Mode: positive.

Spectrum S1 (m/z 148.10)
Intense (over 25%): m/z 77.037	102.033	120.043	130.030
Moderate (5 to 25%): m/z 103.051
Likely inorganic or metal-containing ion. This scan alone may not settle the call. Elutes at 5.8 min.

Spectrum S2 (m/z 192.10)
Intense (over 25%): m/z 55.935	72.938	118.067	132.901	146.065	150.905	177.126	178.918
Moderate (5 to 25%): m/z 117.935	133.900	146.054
Likely inorganic or metal-containing ion. This scan alone may not settle the call. Elutes at 5.8 min.

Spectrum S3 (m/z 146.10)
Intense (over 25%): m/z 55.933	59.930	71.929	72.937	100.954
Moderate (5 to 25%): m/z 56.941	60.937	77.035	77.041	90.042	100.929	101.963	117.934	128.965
Likely inorganic or metal-containing ion. Elutes at 5.8 min.

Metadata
Sample origin: Mus musculus
Mass spectrometer: ABI Sciex 5600 TripleTOF
Study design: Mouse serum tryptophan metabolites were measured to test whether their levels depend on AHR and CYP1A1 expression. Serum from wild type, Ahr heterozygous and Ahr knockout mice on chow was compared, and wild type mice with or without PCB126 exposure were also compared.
Material: serum
Genotype: Ahr heterozygous (Ahr+/-)
Treatment: none (chow diet)
Sample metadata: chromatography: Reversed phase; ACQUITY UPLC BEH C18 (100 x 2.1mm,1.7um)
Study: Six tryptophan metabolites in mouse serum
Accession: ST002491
